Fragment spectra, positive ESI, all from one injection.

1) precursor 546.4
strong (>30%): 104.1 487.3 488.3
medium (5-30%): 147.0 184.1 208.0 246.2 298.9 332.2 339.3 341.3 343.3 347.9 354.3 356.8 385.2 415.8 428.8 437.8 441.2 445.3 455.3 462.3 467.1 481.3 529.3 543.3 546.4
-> Ion formula probably C26H54NNaO7P+. Eluted at 6.9 min.

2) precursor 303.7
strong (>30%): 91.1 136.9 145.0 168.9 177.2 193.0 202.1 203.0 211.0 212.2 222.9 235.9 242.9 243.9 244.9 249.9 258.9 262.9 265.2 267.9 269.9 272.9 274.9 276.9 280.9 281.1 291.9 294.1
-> Reads as inorganic or metal-containing ion. Eluted at 7.0 min.

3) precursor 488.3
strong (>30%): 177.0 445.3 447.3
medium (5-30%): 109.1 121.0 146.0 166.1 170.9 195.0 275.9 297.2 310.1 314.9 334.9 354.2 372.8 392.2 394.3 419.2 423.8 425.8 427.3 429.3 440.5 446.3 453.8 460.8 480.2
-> Ion formula C23H48NNaO6P+; adduct and structure open. This ion alone may not settle the call. Eluted at 6.9 min.

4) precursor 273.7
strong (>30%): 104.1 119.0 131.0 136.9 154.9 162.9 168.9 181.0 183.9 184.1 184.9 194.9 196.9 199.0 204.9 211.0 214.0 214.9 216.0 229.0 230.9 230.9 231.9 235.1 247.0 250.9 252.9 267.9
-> Reads as inorganic or metal-containing ion. Eluted at 6.6 min.

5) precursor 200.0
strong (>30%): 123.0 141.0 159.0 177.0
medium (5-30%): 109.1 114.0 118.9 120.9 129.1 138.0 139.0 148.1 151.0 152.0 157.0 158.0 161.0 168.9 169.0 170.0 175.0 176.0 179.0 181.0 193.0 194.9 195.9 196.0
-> Reads as inorganic or metal-containing ion. Eluted at 6.6 min.

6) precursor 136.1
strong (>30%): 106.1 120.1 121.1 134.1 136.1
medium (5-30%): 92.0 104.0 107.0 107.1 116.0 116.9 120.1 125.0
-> Ion formula probably C9H14N+. A better scan would help confirm this. Eluted at 6.9 min.

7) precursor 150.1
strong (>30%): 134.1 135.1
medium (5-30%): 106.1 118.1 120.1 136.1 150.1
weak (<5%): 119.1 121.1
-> Ion formula C10H16N+; adduct and structure open. Eluted at 6.6 min.

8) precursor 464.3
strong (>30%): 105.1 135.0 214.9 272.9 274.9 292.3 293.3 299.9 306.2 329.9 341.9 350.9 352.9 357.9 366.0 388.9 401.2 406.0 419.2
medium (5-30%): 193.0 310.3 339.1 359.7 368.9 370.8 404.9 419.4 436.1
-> Ion formula probably C23H47NO6P+. A better scan would help confirm this. Eluted at 6.5 min.

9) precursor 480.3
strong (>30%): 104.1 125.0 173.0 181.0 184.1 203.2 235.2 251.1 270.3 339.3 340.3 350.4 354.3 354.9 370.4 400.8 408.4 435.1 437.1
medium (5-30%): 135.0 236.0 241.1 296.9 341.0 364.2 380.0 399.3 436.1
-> Ion formula probably C24H51NO6P+. A better scan would help confirm this. Eluted at 6.5 min.

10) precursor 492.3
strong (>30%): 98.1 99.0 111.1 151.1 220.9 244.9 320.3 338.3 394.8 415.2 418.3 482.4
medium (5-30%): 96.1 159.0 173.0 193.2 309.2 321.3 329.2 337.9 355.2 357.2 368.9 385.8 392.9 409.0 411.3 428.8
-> Ion formula C25H51NO6P+; adduct and structure open. A better scan would help confirm this. Eluted at 7.1 min.

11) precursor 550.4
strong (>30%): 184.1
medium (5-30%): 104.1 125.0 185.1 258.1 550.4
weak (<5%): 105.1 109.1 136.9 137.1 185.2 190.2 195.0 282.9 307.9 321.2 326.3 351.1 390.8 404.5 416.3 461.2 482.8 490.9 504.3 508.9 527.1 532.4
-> Tentatively the lipid LPC 20:1 (C28H56NO7P, [M+H]+). Eluted at 7.0 min.

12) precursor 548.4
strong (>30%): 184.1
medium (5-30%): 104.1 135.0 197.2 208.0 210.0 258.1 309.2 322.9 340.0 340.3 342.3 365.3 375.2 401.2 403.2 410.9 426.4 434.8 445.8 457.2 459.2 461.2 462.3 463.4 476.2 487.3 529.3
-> Ion formula C28H55NO7P+; adduct and structure open. A better scan would help confirm this. Eluted at 6.6 min.

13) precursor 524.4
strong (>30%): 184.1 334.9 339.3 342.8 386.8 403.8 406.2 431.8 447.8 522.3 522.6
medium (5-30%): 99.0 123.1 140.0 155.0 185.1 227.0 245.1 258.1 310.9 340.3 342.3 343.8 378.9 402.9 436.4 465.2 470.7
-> Ion formula C26H55NO7P+; adduct and structure open. A better scan would help confirm this. Eluted at 6.8 min.

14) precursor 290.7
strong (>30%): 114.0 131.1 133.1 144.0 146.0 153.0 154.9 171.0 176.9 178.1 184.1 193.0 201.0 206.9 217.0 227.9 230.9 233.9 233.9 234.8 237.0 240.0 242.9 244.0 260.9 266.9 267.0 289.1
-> Reads as inorganic or metal-containing ion. Eluted at 6.9 min.

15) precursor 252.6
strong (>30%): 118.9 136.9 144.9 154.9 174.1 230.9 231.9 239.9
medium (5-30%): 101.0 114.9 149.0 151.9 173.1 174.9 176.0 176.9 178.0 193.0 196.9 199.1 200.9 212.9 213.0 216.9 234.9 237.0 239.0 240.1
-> Reads as inorganic or metal-containing ion. Eluted at 6.9 min.

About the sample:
Organism: Homo sapiens
Mass spectrometer: maXis
Preparation in this study: Sputum extracted sequentially with ethyl acetate then methanol, dried, redissolved in methanol. Bruker maXis qTOF, water/acetonitrile gradient with 0.1% formic acid, positive mode data-dependent MS/MS.
This injection: method: maXis qTOF, positive mode; clinical group: cystic fibrosis; extract: ethyl acetate then methanol; material: sputum
Title: 4y longitudinal
Keywords: cystic fibrosis, sputum
Accession: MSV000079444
